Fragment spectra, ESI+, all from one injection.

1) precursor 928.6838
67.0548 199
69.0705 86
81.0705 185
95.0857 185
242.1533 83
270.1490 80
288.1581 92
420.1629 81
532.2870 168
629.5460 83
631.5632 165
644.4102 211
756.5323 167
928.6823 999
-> Small ions: 95.0857 C7H11+, 81.0705 C6H9+, 69.0705 C5H9+, 67.0548 C5H7+. Elutes at 223 s.

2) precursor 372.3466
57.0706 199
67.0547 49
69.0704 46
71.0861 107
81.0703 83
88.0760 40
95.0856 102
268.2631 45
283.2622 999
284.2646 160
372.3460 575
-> Likely 2-hexadecanoyloxyethyl-(2-hydroxyethyl)-dimethylazanium, CCCCCCCCCCCCCCCC(=O)OCC[N+](C)(C)CCO or a close isomer (C22H46NO3, [M]+). Elutes at 178 s.
Possible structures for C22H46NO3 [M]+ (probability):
- 2-hexadecanoyloxyethyl-(2-hydroxyethyl)-dimethylazanium, CCCCCCCCCCCCCCCC(=O)OCC[N+](C)(C)CCO, p=0.76
- something else, p=0.24
Fragment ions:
- 57.0706 C4H9+
- 67.0547 C5H7+
- 69.0704 C5H9+
- 71.0861 C5H11+
- 81.0703 C6H9+
- 88.0760 C4H10NO+
- 95.0856 C7H11+
- 268.2631 C17H34NO+ (C5H12O2 lost)
- 283.2622 C18H35O2+ (C4H11NO lost)
- 372.3460 precursor

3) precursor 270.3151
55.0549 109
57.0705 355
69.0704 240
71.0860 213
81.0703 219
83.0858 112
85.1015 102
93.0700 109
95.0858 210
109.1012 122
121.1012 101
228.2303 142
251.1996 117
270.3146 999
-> Composition C18H40N+; not identified further. Elutes at 183 s.

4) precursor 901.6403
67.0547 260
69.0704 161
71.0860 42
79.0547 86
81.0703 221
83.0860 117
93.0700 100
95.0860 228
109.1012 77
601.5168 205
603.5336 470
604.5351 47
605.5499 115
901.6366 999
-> Small ions: 109.1012 C8H13+, 95.0860 C7H11+, 93.0700 C7H9+, 83.0860 C6H11+, 81.0703 C6H9+, 79.0547 C6H7+, 71.0860 C5H11+, 69.0704 C5H9+, 67.0547 C5H7+. Elutes at 221 s.

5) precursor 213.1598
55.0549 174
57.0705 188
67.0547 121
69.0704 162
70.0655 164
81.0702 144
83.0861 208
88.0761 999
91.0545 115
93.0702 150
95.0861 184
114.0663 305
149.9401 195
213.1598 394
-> C11H21N2O2+; most likely C11H20N2O2 as [M+H]+. No structure assigned. Elutes at 206 s.
Fragment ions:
- 55.0549 C4H7+ (C7H14N2O2 lost)
- 57.0705 C4H9+ (C7H12N2O2 lost)
- 67.0547 C5H7+ (C6H14N2O2 lost)
- 69.0704 C5H9+ (C6H12N2O2 lost)
- 70.0655 C4H8N+ (C7H13NO2 lost)
- 81.0702 C6H9+ (C5H12N2O2 lost)
- 83.0861 C6H11+ (C5H10N2O2 lost)
- 88.0761 C4H10NO+ (C7H11NO lost)
- 91.0545 C7H7+ (C4H14N2O2 lost)
- 93.0702 C7H9+ (C4H12N2O2 lost)
- 95.0861 C7H11+ (C4H10N2O2 lost)
- 213.1598 precursor

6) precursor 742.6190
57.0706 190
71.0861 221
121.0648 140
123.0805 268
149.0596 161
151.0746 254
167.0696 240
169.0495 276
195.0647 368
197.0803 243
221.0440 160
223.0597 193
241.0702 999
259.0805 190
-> Small ions: 123.0805 C8H11O+, 121.0648 C8H9O+, 71.0861 C5H11+, 57.0706 C4H9+. Elutes at 225 s.

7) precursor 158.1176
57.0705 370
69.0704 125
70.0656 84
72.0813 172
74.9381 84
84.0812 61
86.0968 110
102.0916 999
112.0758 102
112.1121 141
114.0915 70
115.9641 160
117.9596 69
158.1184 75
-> C8H16NO2+; most likely C8H15NO2 as [M+H]+. No structure assigned. Elutes at 163 s.
Fragment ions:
- 57.0705 C4H9+ (C4H7NO2 lost)
- 69.0704 C5H9+ (C3H7NO2 lost)
- 70.0656 C4H8N+ (C4H8O2 lost)
- 72.0813 C4H10N+ (C4H6O2 lost)
- 84.0812 C5H10N+ (C3H6O2 lost)
- 86.0968 C5H12N+ (C3H4O2 lost)
- 102.0916 C5H12NO+ (C3H4O lost)
- 112.0758 C6H10NO+ (C2H6O lost)
- 112.1121 C7H14N+ (CH2O2 lost)
- 114.0915 C6H12NO+ (C2H4O lost)
- 158.1184 precursor

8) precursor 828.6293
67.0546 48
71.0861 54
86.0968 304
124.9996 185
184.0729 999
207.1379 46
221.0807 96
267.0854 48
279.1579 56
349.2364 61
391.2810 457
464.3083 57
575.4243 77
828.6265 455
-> Small ions: 86.0968 C5H12N+, 71.0861 C5H11+. Elutes at 228 s.

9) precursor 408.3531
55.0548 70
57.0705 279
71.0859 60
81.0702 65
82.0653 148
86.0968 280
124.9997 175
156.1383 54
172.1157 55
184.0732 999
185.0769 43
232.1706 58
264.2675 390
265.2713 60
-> Small ions: 156.1383 C9H18NO+, 86.0968 C5H12N+, 82.0653 C5H8N+, 81.0702 C6H9+, 71.0859 C5H11+, 57.0705 C4H9+, 55.0548 C4H7+. Elutes at 212 s.

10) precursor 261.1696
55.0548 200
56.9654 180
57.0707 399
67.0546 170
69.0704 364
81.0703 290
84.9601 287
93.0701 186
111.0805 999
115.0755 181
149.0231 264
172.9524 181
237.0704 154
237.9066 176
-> Ion formula probably C13H25O5+. Elutes at 139 s.
Possible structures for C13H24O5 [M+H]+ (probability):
- COCC1OC2(CCCC(C)(O)C2)OC1COC, p=0.14
- something else, p=0.86
Fragment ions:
- 55.0548 C4H7+
- 57.0707 C4H9+
- 67.0546 C5H7+ (C8H18O5 lost)
- 69.0704 C5H9+ (C8H16O5 lost)
- 81.0703 C6H9+ (C7H16O5 lost)
- 93.0701 C7H9+ (C6H16O5 lost)
- 111.0805 C7H11O+ (C6H14O4 lost)
- 115.0755 C6H11O2+ (C7H14O3 lost)

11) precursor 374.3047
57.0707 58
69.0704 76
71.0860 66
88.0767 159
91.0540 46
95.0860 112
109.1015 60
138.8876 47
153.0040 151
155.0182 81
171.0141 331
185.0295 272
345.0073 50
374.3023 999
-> Ion formula probably C22H41NNaO2+. Another ion of the same compound would help confirm this. Elutes at 193 s.

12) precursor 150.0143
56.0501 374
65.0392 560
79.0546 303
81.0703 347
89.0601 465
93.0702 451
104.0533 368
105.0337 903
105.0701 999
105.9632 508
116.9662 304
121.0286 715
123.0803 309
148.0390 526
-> Unknown. Elutes at 19 s.

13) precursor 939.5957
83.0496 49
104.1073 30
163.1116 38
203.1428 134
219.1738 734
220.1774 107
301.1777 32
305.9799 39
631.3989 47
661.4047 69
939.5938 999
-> Tentatively CC(C)(C)c1cc(CCC(=O)OCC(CO)(COC(=O)CCc2cc(C(C)(C)C)c(O)c(C(C)(C)C)c2)COC(=O)CCc2cc(C(C)(C)C)c(O)c(C(C)(C)C)c2)cc(C(C)(C)C)c1O (C56H84O10, [M+Na]+). Elutes at 224 s.
Possible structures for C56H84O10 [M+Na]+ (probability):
- CC(C)(C)c1cc(CCC(=O)OCC(CO)(COC(=O)CCc2cc(C(C)(C)C)c(O)c(C(C)(C)C)c2)COC(=O)CCc2cc(C(C)(C)C)c(O)c(C(C)(C)C)c2)cc(C(C)(C)C)c1O, p=0.67
- something else, p=0.33
Fragment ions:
- 83.0496 C5H7O+
- 163.1116 C11H15O+
- 203.1428 C14H19O+
- 219.1738 C15H23O+
- 301.1777 C17H26NaO3+
- 661.4047 C39H58NaO7+
- 939.5938 precursor

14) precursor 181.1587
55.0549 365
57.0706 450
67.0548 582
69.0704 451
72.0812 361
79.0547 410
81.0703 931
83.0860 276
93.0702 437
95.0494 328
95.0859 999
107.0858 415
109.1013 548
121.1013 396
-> Small ions: 121.1013 C9H13+, 109.1013 C8H13+, 107.0858 C8H11+, 95.0859 C7H11+, 95.0494 C6H7O+, 93.0702 C7H9+, 83.0860 C6H11+, 81.0703 C6H9+, 79.0547 C6H7+, 69.0704 C5H9+, 67.0548 C5H7+, 57.0706 C4H9+, 55.0549 C4H7+. Elutes at 7 s.

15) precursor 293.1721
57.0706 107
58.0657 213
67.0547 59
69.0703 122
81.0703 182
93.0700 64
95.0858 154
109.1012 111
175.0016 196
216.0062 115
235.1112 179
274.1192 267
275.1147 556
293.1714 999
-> Small ions: 109.1012 C8H13+, 95.0858 C7H11+, 93.0700 C7H9+, 81.0703 C6H9+, 69.0703 C5H9+, 67.0547 C5H7+, 58.0657 C3H8N+, 57.0706 C4H9+. Elutes at 146 s.

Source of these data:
MS platform: Q Exactive Plus
Sample metadata: method: C8 column, positive mode, Q Exactive Plus; run type: pooled QC
Data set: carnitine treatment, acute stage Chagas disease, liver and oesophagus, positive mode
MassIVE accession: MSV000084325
